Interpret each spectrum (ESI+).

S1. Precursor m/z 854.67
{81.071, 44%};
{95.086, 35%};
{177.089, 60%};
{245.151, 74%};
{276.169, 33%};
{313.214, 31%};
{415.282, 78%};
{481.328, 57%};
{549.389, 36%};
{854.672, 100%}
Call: By mass alone: 95.086 C7H11+. Formula: undetermined. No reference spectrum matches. RT 616 s.

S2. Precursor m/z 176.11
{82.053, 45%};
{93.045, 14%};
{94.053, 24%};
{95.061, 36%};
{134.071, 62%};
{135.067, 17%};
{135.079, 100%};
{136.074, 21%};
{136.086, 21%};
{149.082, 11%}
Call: Formula: undetermined. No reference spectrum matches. RT 616 s.

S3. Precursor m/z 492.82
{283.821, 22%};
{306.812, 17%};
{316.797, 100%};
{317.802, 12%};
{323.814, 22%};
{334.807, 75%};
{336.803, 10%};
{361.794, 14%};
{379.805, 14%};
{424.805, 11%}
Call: Reads as inorganic or metal-containing ion. (p = 0.80). RT 616 s.

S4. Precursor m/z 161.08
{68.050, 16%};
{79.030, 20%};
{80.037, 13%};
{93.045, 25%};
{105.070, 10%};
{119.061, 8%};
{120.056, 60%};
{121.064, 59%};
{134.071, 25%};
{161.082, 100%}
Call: By mass alone: 93.045 C5H5N2+, 79.030 C4H3N2+, 68.050 C4H6N+. Formula: undetermined. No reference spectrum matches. RT 617 s.

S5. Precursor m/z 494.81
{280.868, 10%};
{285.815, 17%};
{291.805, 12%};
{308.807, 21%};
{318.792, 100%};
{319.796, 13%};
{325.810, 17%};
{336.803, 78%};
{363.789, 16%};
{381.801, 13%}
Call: Reads as inorganic or metal-containing ion. (p = 0.80). RT 617 s.

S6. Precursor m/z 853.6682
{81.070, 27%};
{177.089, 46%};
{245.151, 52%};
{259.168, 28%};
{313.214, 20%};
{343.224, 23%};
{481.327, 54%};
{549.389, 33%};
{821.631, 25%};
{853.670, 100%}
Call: By mass alone: 81.070 C6H9+. Formula: undetermined. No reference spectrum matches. RT 617 s.

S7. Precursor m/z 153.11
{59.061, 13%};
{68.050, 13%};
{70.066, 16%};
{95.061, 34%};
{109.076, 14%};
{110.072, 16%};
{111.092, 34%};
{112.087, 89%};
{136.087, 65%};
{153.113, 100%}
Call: By mass alone: 70.066 C4H8N+. Often a marker: 70.066 (proline immonium); isomers are possible. Formula: undetermined. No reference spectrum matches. RT 618 s.

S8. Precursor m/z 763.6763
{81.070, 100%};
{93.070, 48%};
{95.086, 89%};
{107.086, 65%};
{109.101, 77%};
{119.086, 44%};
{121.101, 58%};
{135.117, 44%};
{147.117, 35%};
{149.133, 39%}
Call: By mass alone: 149.133 C11H17+, 147.117 C11H15+, 135.117 C10H15+, 119.086 C9H11+, 109.101 C8H13+, 107.086 C8H11+, 95.086 C7H11+, 93.070 C7H9+, 81.070 C6H9+. Formula: undetermined. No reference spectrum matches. RT 618 s.

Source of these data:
Organism or sample type: Euphorbiaceae
Acquired on: Q-Exactive Plus
Preparation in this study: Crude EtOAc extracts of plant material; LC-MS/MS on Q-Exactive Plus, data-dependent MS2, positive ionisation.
Setting: New Caledonia
Extract: ethyl acetate
Method: Q-Exactive Plus, ddMS2, positive mode
Material: plant crude extract
Study: New Caledonian Euphorbiaceae part2
Accession: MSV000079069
